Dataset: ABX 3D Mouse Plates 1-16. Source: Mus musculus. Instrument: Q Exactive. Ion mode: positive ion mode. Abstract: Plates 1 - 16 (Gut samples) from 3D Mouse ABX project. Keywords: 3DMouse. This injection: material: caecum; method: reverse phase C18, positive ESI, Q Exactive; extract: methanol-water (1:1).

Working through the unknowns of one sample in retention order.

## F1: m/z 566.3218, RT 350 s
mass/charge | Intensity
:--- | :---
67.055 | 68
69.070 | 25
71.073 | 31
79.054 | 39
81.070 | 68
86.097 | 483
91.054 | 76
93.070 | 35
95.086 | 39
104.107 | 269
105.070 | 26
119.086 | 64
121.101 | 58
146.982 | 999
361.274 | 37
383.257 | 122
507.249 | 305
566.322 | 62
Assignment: Likely formula C28H50NO7P ([M+Na]+, ion C28H50NNaO7P+).
Assigned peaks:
  m/z 67.055 C5H7+
  m/z 81.070 C6H9+
  m/z 86.097 C5H12N+
  m/z 91.054 C7H7+
  m/z 104.107 C5H14NO+
  m/z 119.086 C9H11+
  m/z 121.101 C9H13+
  m/z 146.982 C2H5NaO4P+
  m/z 507.249 C25H41NaO7P+
  m/z 566.322 precursor

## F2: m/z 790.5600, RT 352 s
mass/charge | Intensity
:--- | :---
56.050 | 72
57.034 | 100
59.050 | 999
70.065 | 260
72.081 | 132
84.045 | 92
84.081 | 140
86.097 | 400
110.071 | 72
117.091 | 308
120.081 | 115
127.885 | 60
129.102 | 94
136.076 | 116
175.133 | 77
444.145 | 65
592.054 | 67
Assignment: Fragments with one fitting formula: 136.076 C8H10NO+, 129.102 C6H13N2O+, 120.081 C8H10N+, 117.091 C6H13O2+, 110.071 C5H8N3+, 86.097 C5H12N+, 84.081 C5H10N+, 84.045 C4H6NO+, 72.081 C4H10N+, 70.065 C4H8N+, 59.050 C3H7O+, 57.034 C3H5O+, 56.050 C3H6N+. Commonly read as 86.097 (leucine or isoleucine immonium), 70.065 (proline immonium), though other structures fit.

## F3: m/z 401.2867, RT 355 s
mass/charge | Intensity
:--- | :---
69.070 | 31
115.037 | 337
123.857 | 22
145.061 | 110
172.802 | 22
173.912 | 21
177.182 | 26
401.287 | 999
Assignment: Best ion formula, uncertain: C20H42NaO6+. A better scan would help confirm this.
Assigned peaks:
  m/z 69.070 C5H9+
  m/z 115.037 C3H8NaO3+
  m/z 401.287 precursor

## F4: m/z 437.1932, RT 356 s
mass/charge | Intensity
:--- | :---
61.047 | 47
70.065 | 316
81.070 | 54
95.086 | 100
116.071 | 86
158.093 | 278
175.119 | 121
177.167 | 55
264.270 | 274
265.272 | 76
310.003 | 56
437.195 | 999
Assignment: Fragments with one fitting formula: 158.093 C6H12N3O2+, 116.071 C5H10NO2+, 95.086 C7H11+, 81.070 C6H9+, 70.065 C4H8N+. Commonly read as 70.065 (proline immonium), though other structures fit.

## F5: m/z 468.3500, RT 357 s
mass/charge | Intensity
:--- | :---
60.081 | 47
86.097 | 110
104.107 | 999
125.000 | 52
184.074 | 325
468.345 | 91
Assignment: Fragments with one fitting formula: 104.107 C5H14NO+, 86.097 C5H12N+. Commonly read as 104.107 (choline), though other structures fit.

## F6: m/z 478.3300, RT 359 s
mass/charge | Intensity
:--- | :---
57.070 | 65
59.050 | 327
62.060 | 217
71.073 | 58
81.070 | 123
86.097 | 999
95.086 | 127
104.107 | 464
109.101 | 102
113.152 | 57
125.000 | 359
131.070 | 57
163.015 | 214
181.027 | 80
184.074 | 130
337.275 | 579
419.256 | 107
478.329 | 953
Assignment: A weak lead: LPC O-16:2, C24H48NO6P, [M+H]+.
Assigned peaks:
  m/z 57.070 C4H9+
  m/z 59.050 C3H7O+
  m/z 62.060 C2H8NO+
  m/z 81.070 C6H9+
  m/z 86.097 C5H12N+
  m/z 95.086 C7H11+
  m/z 104.107 C5H14NO+
  m/z 109.101 C8H13+
  m/z 125.000 C2H6O4P+
  m/z 131.070 C6H11O3+
  m/z 163.015 C5H8O4P+
  m/z 181.027 C5H10O5P+
  m/z 184.074 C5H15NO4P+
  m/z 337.275 C21H37O3+
  m/z 419.256 C21H40O6P+
  m/z 478.329 precursor

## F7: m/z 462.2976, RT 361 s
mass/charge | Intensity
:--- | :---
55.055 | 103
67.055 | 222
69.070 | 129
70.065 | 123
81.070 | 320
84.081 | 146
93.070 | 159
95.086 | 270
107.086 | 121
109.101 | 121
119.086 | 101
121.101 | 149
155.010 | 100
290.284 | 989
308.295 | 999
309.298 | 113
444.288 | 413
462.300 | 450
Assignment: Likely the lipid LPE O-18:3 (C23H44NO6P, [M+H]+).
Assigned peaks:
  m/z 55.055 C4H7+
  m/z 67.055 C5H7+
  m/z 69.070 C5H9+
  m/z 70.065 C4H8N+
  m/z 81.070 C6H9+
  m/z 84.081 C5H10N+
  m/z 93.070 C7H9+
  m/z 95.086 C7H11+
  m/z 107.086 C8H11+
  m/z 109.101 C8H13+
  m/z 119.086 C9H11+
  m/z 121.101 C9H13+
  m/z 155.010 C3H8O5P+
  m/z 290.284 C20H36N+
  m/z 308.295 C20H38NO+
  m/z 444.288 C23H43NO5P+
  m/z 462.300 precursor

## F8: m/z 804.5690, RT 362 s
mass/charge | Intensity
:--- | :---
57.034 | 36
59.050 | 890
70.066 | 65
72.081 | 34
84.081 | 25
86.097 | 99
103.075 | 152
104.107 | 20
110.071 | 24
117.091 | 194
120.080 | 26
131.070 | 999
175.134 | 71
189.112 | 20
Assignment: Best ion formula, uncertain: C39H82NO15+.
Assigned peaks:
  m/z 59.050 C3H7O+
  m/z 103.075 C5H11O2+
  m/z 117.091 C6H13O2+
  m/z 131.070 C6H11O3+
  m/z 175.134 C9H19O3+
Chance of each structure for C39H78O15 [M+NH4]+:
  CC(O)COC(C)COC(C)COC(C)COC(C)COC(C)COC(C)COC(C)COC(C)COC(C)COC(C)COC(C)COC(C)C(=O)O (in silico) (11%)
  CC(O)COC(C)COC(C)COC(C)COC(C)COC(C)COC(C)COC(C)COC(C)COC(C)COC(C)COC(C)COCCC(=O)O (6%)
  other (83%)

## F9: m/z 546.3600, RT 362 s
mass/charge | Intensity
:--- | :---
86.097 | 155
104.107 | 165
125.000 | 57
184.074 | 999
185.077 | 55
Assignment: Fragments with one fitting formula: 104.107 C5H14NO+, 86.097 C5H12N+. Commonly read as 104.107 (choline), though other structures fit.

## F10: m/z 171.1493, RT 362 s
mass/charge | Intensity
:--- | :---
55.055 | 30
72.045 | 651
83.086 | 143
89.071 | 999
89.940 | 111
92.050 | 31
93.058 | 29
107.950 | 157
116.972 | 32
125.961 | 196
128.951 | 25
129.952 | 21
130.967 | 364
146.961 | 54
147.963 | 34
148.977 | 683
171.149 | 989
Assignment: Tentatively 3-Cyclohexyl-1,1-dimethylurea, CN(C)C(=O)NC1CCCCC1 or a related isomer (C9H18N2O, [M+H]+).
Assigned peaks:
  m/z 72.045 C3H6NO+
  m/z 83.086 C6H11+
  m/z 89.071 C3H9N2O+
  m/z 171.149 precursor
Chance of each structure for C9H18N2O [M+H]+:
  3-Cyclohexyl-1,1-dimethylurea, CN(C)C(=O)NC1CCCCC1 (35%)
  other (65%)

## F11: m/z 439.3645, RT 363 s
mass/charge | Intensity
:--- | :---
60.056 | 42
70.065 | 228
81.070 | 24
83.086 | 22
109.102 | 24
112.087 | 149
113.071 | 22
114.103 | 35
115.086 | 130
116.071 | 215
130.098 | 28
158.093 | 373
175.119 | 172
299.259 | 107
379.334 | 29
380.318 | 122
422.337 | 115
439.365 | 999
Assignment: A weak lead: FA 18:1 amide of arginine, C24H46N4O3, [M+H]+.
Assigned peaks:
  m/z 70.065 C4H8N+
  m/z 81.070 C6H9+
  m/z 83.086 C6H11+
  m/z 109.102 C8H13+
  m/z 112.087 C5H10N3+
  m/z 113.071 C5H9N2O+
  m/z 114.103 C5H12N3+
  m/z 115.086 C5H11N2O+
  m/z 116.071 C5H10NO2+
  m/z 130.098 C5H12N3O+
  m/z 158.093 C6H12N3O2+
  m/z 175.119 C6H15N4O2+
  m/z 299.259 C18H35O3+
  m/z 422.337 C24H44N3O3+
  m/z 439.365 precursor

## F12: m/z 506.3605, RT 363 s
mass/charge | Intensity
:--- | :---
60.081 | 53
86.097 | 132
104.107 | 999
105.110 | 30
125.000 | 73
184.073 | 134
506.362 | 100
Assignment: Likely the lipid LPC O-18:2 (C26H52NO6P, [M+H]+).
Assigned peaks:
  m/z 60.081 C3H10N+
  m/z 86.097 C5H12N+
  m/z 104.107 C5H14NO+
  m/z 125.000 C2H6O4P+
  m/z 184.073 C5H15NO4P+
  m/z 506.362 precursor

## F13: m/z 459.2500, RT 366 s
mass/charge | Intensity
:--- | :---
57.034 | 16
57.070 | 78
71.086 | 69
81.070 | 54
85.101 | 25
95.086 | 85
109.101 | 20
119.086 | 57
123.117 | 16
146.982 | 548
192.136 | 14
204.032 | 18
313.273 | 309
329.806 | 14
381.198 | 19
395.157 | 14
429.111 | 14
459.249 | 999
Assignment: Best ion formula, uncertain: C21H41NaO7P+.
Assigned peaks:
  m/z 57.070 C4H9+
  m/z 71.086 C5H11+
  m/z 81.070 C6H9+
  m/z 85.101 C6H13+
  m/z 95.086 C7H11+
  m/z 119.086 C9H11+
  m/z 146.982 C2H5NaO4P+
  m/z 313.273 C19H37O3+
  m/z 459.249 precursor
Chance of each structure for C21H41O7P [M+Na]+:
  CCCCCCCCCCCCCCCC(=O)OCC(O)COP1(=O)OCCO1 (in silico) (12%)
  other (88%)

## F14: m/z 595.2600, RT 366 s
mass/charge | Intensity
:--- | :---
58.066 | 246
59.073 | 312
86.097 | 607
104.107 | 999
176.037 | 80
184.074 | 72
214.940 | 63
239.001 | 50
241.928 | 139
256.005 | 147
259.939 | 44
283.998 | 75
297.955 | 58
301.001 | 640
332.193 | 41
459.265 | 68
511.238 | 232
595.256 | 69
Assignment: Fragments with one fitting formula: 104.107 C5H14NO+, 86.097 C5H12N+, 58.066 C3H8N+. Commonly read as 104.107 (choline), though other structures fit.

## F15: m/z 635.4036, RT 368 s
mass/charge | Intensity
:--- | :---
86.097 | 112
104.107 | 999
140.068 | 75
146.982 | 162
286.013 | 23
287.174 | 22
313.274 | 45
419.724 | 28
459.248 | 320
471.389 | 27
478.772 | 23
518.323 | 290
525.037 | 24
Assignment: Fragments with one fitting formula: 104.107 C5H14NO+, 86.097 C5H12N+. Commonly read as 104.107 (choline), though other structures fit.

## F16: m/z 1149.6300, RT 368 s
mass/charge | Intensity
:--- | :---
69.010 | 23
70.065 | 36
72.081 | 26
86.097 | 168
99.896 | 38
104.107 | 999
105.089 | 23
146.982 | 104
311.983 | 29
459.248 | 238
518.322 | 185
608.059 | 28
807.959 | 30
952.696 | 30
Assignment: Fragments with one fitting formula: 104.107 C5H14NO+, 86.097 C5H12N+. Commonly read as 104.107 (choline), 86.097 (leucine or isoleucine immonium), though other structures fit.

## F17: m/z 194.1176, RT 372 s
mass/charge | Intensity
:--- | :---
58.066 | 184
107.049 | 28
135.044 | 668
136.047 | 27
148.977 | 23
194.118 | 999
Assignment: [M]+ of C11H16NO2; best candidate, uncertain: (4-carboxyphenyl)methyl-trimethylazanium, C[N+](C)(C)Cc1ccc(C(=O)O)cc1.
Assigned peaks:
  m/z 58.066 C3H8N+
  m/z 107.049 C7H7O+
  m/z 135.044 C8H7O2+
  m/z 194.118 precursor
Chance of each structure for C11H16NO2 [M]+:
  (4-carboxyphenyl)methyl-trimethylazanium, C[N+](C)(C)Cc1ccc(C(=O)O)cc1 (58%)
  (3-carboxyphenyl)methyl-trimethylazanium, C[N+](C)(C)Cc1cccc(C(=O)O)c1 (6%)
  other (36%)

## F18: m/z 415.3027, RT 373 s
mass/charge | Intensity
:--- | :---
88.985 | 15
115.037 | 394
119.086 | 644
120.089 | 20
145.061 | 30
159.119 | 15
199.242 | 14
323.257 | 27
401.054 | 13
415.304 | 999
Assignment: Ranked ion formulas (unconfirmed): C21H44NaO6+ (score 0.27, explains 77%). Fragments with one fitting formula: 119.086 C9H11+.

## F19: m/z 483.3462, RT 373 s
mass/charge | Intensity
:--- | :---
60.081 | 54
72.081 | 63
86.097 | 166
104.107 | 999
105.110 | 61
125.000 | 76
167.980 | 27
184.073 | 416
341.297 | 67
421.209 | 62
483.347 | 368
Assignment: Fragments with one fitting formula: 104.107 C5H14NO+, 86.097 C5H12N+, 72.081 C4H10N+, 60.081 C3H10N+. Commonly read as 104.107 (choline), though other structures fit.

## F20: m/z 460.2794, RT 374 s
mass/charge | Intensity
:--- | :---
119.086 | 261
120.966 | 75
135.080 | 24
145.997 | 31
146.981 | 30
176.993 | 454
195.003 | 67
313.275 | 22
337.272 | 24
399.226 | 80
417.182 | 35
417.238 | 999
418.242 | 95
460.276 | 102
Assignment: A weak lead: LPE O-16:1, C21H44NO6P, [M+Na]+.
Assigned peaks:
  m/z 119.086 C9H11+
  m/z 176.993 C3H7NaO5P+
  m/z 195.003 C3H9NaO6P+
  m/z 399.226 C19H37NaO5P+
  m/z 417.238 C19H39NaO6P+
  m/z 460.276 precursor

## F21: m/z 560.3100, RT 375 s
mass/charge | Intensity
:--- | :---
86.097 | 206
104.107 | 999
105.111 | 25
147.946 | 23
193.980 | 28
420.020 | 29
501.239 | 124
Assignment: Likely the lipid LPC 18:1 (C26H52NO7P, [M+K]+).
Assigned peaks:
  m/z 86.097 C5H12N+
  m/z 104.107 C5H14NO+
  m/z 501.239 C23H43KO7P+

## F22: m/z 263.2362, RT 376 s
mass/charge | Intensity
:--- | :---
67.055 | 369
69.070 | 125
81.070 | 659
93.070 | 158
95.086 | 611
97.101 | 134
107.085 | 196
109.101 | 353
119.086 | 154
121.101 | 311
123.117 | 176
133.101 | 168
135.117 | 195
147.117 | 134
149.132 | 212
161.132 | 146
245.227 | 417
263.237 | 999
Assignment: Ion formula C18H31O+; adduct and structure open.
Assigned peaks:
  m/z 67.055 C5H7+
  m/z 69.070 C5H9+
  m/z 81.070 C6H9+
  m/z 93.070 C7H9+
  m/z 95.086 C7H11+
  m/z 97.101 C7H13+
  m/z 107.085 C8H11+
  m/z 109.101 C8H13+
  m/z 119.086 C9H11+
  m/z 121.101 C9H13+
  m/z 123.117 C9H15+
  m/z 133.101 C10H13+
  m/z 135.117 C10H15+
  m/z 147.117 C11H15+
  m/z 149.132 C11H17+
  m/z 161.132 C12H17+
  m/z 245.227 C18H29+
  m/z 263.237 precursor

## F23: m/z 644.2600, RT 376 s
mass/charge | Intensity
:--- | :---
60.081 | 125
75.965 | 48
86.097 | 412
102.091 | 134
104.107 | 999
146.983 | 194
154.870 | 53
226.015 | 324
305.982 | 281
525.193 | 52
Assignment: Fragments with one fitting formula: 104.107 C5H14NO+, 102.091 C5H12NO+, 86.097 C5H12N+, 60.081 C3H10N+. Commonly read as 104.107 (choline), 86.097 (leucine or isoleucine immonium), though other structures fit.

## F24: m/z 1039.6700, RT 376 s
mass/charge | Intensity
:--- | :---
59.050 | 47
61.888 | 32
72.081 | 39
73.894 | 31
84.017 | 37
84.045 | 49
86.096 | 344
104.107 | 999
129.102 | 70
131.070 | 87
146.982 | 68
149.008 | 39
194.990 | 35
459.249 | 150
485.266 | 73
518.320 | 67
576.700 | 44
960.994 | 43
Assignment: Likely the lipid LPC 18:2 (C26H50NO7P, [2M+H]+). This ion alone may not settle the call.
Assigned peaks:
  m/z 59.050 C3H7O+
  m/z 84.045 C4H6NO+
  m/z 86.096 C5H12N+
  m/z 104.107 C5H14NO+
  m/z 129.102 C6H13N2O+
  m/z 131.070 C6H11O3+

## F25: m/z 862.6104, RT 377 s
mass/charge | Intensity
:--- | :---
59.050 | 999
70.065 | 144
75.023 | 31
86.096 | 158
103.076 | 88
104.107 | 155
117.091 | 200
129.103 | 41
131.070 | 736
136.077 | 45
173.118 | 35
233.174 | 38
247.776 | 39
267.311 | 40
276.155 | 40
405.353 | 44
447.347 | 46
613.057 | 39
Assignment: Fragments with one fitting formula: 131.070 C6H11O3+, 117.091 C6H13O2+, 104.107 C5H14NO+, 103.076 C5H11O2+, 86.096 C5H12N+, 70.065 C4H8N+, 59.050 C3H7O+. Commonly read as 104.107 (choline), 86.096 (leucine or isoleucine immonium), though other structures fit.
